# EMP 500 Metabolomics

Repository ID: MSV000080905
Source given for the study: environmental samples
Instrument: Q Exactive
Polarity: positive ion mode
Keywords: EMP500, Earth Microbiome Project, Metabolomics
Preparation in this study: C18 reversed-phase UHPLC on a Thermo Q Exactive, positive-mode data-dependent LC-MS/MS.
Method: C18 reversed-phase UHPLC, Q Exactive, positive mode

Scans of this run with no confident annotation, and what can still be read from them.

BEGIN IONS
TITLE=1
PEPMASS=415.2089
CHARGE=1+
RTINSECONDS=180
81.0700 8 C6H9+
83.0492 6 C5H7O+
89.0597 16
93.0699 6 C7H9+
95.0855 5 C7H11+
105.0699 7 C8H9+
107.0854 8 C8H11+
119.0858 4 C9H11+
121.1010 5 C9H13+
133.0857 9
133.1008 5 C10H13+
159.1169 6 C12H15+
161.1322 5 C12H17+
253.1949 11 C19H25+ loss of C3H7NaO6
281.2267 5
397.1975 11 C22H30NaO5+ loss of H2O
397.3098 11
415.2093 100 C22H32NaO6+ precursor
END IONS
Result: Tentative composition C22H32NaO6+. (p = 0.70)

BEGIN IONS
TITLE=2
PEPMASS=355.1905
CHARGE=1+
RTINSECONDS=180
73.0286 62 C3H5O2+
79.0545 17 C6H7+
81.0700 27 C6H9+
89.0597 62
91.0542 24 C7H7+
93.0700 18 C7H9+
107.0494 22 C7H7O+
109.0648 41 C7H9O+
117.0700 18 C9H9+
121.0647 31 C8H9O+
131.0855 24 C10H11+
133.0856 27
145.1011 27 C11H13+
149.0598 100 C9H9O2+
169.1011 18 C13H13+ loss of C9H14O4
187.1116 24 C13H15O+ loss of C9H12O3
203.1063 30 C13H15O2+ loss of C9H12O2
355.1920 15 C22H27O4+ precursor
END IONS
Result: Likely formula C22H26O4 ([M+H]+, ion C22H27O4+). (p = 0.73)

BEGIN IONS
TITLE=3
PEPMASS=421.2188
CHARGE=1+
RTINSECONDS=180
79.0542 5 C6H7+
81.0699 6 C6H9+
85.0397 7
91.0541 4 C7H7+
93.0698 6 C7H9+
95.0491 4 C6H7O+
107.0489 7 C7H7O+
109.0647 7 C7H9O+
117.0698 4 C9H9+
121.0648 4 C8H9O+
127.0503 4
143.0857 4 C11H11+
149.0962 3 C10H13O+
185.0784 21 C7H14NaO4+
225.1097 4 C10H18NaO4+ loss of C11H16O3
259.1299 18 C14H20NaO3+ loss of C7H14O4
297.1300 8 C13H22NaO6+ loss of C8H12O
421.2195 100 C21H34NaO7+ precursor
END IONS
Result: Tentative composition C21H34NaO7+. (p = 0.53)

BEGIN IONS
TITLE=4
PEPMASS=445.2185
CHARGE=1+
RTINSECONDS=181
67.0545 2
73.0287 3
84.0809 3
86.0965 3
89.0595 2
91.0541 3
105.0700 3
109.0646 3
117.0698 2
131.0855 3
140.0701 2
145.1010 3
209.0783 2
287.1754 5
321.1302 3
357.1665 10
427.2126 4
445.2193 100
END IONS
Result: Small ions: 145.1010 C11H13+, 131.0855 C10H11+, 117.0698 C9H9+, 109.0646 C7H9O+, 105.0700 C8H9+, 91.0541 C7H7+, 89.0595 C4H9O2+, 86.0965 C5H12N+, 84.0809 C5H10N+, 73.0287 C3H5O2+, 67.0545 C5H7+. Possible markers: 91.0541 (benzyl or tropylium), 89.0595 (polyethylene glycol unit), 86.0965 (leucine or isoleucine immonium).

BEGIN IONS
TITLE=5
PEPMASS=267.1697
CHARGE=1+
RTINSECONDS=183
73.0286 51 C3H5O2+ loss of C11H18N2O
79.0543 13 C6H7+ loss of C8H16N2O3
89.0597 42
91.0542 7 C7H7+ loss of C7H16N2O3
93.0698 15 C7H9+ loss of C7H14N2O3
129.0700 9 C10H9+ loss of C4H14N2O3
131.0855 9 C10H11+ loss of C4H12N2O3
133.0859 19
133.1012 9 C10H13+ loss of C4H10N2O3
137.0597 22 C8H9O2+ loss of C6H14N2O
143.0857 19 C11H11+ loss of C3H12N2O3
149.0960 9 C10H13O+ loss of C4H10N2O2
157.1011 15 C12H13+ loss of C2H10N2O3
175.1124 11 C12H15O+ loss of C2H8N2O2
176.0705 100
194.0808 7 C10H12NO3+ loss of C4H11N
222.1127 23 C12H16NO3+ loss of C2H7N
249.1483 8
END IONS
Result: Tentative composition C14H23N2O3+. The call may need more than this one scan. (p = 0.55)

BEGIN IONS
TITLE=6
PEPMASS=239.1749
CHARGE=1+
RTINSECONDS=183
61.0400 7
67.0546 11 C5H7+ loss of C8H16N2O2
73.0286 13 C3H5O2+ loss of C10H18N2
89.0597 100
93.0699 7 C7H9+ loss of C6H14N2O2
95.0853 7 C7H11+ loss of C6H12N2O2
99.0553 14 C4H7N2O+ loss of C9H16O
112.0757 11 C6H10NO+ loss of C7H13NO
133.0859 36
135.1169 8 C10H15+ loss of C3H8N2O2
152.1433 27 C10H18N+ loss of C3H5NO2
155.0815 16 C7H11N2O2+ loss of C6H12
176.0706 36
178.1228 15 C11H16NO+ loss of C2H7NO
195.1224 9
196.1693 10 C12H22NO+ loss of HNCO
221.1652 37 C13H21N2O+ loss of H2O
239.1749 48 C13H23N2O2+ precursor
END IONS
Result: Tentative composition C13H23N2O2+. (p = 0.78)

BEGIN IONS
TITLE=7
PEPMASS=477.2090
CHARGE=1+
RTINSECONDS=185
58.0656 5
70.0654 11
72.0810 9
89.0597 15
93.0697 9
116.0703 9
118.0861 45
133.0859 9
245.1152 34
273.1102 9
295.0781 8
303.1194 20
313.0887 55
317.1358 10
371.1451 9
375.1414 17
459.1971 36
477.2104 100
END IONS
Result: Small ions: 133.0859 C6H13O3+, 118.0861 C5H12NO2+, 116.0703 C5H10NO2+, 93.0697 C7H9+, 89.0597 C4H9O2+, 72.0810 C4H10N+, 70.0654 C4H8N+, 58.0656 C3H8N+. Possible markers: 133.0859 (polyethylene glycol unit), 89.0597 (polyethylene glycol unit), 70.0654 (proline immonium).

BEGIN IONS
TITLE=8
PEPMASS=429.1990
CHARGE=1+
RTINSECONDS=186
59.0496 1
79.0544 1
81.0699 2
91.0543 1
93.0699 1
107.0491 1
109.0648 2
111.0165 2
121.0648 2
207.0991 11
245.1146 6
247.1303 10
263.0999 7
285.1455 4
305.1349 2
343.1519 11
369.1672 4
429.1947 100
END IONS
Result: Small ions: 121.0648 C8H9O+, 109.0648 C7H9O+, 107.0491 C7H7O+, 93.0699 C7H9+, 91.0543 C7H7+, 81.0699 C6H9+, 79.0544 C6H7+, 59.0496 C3H7O+. Tentative formulas, best first: C21H30N2NaO6+ (score 0.16, explains 100%).
